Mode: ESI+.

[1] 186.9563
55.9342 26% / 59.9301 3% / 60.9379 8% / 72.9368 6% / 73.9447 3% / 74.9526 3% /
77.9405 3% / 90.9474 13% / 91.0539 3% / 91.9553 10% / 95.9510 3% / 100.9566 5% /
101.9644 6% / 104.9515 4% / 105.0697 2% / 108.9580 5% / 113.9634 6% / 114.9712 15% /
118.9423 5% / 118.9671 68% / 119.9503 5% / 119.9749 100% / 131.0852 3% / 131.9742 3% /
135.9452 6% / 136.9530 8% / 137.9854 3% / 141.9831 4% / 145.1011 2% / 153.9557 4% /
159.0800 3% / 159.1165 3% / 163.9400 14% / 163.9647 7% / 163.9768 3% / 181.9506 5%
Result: Reads as inorganic or metal-containing ion. Estimated probability 0.80. RT 54 s.

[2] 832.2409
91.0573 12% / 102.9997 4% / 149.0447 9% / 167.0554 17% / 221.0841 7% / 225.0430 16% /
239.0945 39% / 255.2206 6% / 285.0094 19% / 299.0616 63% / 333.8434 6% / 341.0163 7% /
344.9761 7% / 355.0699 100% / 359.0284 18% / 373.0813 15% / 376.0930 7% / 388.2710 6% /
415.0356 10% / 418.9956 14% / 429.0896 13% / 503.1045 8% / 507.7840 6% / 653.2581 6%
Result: Reads as siloxane background ion. Estimated probability 0.95. RT 55 s.

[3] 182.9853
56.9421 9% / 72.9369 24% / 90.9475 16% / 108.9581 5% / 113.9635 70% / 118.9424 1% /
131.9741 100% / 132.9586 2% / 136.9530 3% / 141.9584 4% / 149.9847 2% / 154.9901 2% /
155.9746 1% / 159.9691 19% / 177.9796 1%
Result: Reads as inorganic or metal-containing ion. Estimated probability 0.80. RT 55 s.

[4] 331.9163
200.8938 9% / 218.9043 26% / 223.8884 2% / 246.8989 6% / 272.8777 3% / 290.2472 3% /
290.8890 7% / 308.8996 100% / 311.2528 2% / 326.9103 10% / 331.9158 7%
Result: Reads as inorganic or metal-containing ion. Estimated probability 0.80. RT 55 s.

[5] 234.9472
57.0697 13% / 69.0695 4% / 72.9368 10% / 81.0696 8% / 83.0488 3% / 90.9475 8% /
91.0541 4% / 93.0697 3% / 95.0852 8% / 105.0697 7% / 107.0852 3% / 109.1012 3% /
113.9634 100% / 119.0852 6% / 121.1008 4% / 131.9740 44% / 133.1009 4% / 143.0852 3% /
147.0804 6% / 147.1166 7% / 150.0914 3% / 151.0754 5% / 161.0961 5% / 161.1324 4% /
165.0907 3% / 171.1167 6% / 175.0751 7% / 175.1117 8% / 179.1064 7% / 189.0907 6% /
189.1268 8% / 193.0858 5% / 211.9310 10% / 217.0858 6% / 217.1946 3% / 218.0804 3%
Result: Reads as inorganic or metal-containing ion. This scan alone may not settle the call. Estimated probability 0.78. RT 55 s.

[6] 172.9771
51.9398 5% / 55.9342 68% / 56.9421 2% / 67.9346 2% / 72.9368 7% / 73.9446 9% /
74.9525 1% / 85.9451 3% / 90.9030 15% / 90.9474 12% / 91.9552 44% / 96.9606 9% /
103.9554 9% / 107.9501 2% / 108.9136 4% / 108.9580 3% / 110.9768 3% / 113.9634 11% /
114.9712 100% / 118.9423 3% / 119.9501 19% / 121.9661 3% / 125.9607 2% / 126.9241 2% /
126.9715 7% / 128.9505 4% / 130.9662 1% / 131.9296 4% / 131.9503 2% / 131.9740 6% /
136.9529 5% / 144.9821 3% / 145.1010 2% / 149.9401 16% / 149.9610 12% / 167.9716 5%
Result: Reads as inorganic or metal-containing ion. Estimated probability 0.80. RT 56 s.

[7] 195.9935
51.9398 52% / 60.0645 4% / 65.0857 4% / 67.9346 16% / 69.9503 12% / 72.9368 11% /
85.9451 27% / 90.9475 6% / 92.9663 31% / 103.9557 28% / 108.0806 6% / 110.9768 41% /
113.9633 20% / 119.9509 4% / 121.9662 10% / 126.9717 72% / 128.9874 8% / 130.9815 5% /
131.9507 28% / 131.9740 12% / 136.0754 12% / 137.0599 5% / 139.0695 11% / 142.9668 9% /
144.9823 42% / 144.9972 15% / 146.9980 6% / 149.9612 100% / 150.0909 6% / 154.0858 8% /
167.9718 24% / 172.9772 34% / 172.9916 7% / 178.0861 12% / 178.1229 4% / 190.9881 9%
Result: Reads as inorganic or metal-containing ion. Estimated probability 0.80. RT 57 s.

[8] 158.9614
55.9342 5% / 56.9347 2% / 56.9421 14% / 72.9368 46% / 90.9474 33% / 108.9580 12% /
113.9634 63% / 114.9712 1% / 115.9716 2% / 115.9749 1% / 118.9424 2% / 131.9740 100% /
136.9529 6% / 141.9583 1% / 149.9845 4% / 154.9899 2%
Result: Reads as inorganic or metal-containing ion. Estimated probability 0.80. RT 57 s.

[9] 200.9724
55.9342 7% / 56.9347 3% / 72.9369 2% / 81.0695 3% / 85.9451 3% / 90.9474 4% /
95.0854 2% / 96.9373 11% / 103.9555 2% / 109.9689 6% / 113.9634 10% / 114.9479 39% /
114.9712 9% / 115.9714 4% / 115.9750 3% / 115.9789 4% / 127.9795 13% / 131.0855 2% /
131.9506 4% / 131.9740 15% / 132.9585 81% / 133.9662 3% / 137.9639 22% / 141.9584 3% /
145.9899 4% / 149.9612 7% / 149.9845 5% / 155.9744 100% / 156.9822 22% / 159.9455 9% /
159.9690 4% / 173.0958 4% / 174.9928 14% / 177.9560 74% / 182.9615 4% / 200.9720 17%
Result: Reads as inorganic or metal-containing ion. Estimated probability 0.80. RT 57 s.

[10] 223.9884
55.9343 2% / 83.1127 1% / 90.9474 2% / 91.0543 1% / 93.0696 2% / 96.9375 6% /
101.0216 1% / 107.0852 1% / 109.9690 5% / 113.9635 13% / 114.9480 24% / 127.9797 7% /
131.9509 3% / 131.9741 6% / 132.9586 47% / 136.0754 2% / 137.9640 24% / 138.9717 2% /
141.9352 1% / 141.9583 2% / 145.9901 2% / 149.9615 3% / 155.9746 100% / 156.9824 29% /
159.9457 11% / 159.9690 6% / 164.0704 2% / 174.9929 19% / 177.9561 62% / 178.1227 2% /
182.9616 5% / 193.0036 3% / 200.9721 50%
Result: Reads as inorganic or metal-containing ion. Estimated probability 0.80. RT 57 s.

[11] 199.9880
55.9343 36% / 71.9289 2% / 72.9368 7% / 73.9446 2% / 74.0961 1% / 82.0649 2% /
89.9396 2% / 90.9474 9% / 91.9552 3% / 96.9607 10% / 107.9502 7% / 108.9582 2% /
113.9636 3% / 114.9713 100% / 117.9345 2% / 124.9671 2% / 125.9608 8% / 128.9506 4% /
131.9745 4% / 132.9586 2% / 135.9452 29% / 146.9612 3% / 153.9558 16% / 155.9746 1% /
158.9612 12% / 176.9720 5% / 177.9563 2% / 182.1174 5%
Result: Reads as inorganic or metal-containing ion. Estimated probability 0.80. RT 58 s.

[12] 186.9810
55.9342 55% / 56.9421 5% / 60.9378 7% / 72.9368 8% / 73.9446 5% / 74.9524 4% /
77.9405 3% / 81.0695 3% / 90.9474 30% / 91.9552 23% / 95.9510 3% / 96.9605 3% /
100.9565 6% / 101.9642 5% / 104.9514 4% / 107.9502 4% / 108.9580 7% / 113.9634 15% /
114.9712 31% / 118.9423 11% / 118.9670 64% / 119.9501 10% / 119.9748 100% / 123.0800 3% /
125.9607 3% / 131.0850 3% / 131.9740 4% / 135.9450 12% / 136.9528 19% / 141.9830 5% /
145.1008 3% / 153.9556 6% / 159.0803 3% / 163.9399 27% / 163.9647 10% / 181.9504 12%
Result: Reads as inorganic or metal-containing ion. Estimated probability 0.80. RT 58 s.

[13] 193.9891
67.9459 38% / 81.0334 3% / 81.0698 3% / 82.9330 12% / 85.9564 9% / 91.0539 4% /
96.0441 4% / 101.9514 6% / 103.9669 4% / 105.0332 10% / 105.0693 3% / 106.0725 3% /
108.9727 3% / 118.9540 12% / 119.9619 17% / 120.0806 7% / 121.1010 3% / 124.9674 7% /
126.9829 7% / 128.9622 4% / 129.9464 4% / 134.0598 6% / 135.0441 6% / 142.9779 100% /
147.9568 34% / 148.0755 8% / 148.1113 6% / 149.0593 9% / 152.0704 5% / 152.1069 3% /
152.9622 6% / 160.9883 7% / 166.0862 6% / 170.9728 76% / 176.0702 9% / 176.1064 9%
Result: No confident formula. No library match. RT 58 s.

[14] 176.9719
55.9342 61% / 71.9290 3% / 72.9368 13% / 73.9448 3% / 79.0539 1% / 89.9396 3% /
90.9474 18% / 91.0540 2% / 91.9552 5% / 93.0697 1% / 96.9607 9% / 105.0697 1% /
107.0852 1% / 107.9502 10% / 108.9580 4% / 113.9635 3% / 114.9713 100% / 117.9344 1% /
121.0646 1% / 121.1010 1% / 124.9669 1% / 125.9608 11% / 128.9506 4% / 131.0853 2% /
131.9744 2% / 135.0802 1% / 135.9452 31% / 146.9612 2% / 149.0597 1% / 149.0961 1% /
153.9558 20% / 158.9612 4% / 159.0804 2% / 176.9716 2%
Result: Reads as inorganic or metal-containing ion. Estimated probability 0.80. RT 59 s.

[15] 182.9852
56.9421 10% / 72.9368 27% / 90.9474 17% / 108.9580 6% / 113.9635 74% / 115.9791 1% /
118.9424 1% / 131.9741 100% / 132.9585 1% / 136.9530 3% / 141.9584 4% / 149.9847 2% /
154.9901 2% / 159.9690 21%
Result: Reads as inorganic or metal-containing ion. Estimated probability 0.80. RT 61 s.

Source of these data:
MS platform: Orbitrap Fusion Lumos
Sample metadata: run type: blank; method: positive mode, MS2, Orbitrap Fusion Lumos
Title: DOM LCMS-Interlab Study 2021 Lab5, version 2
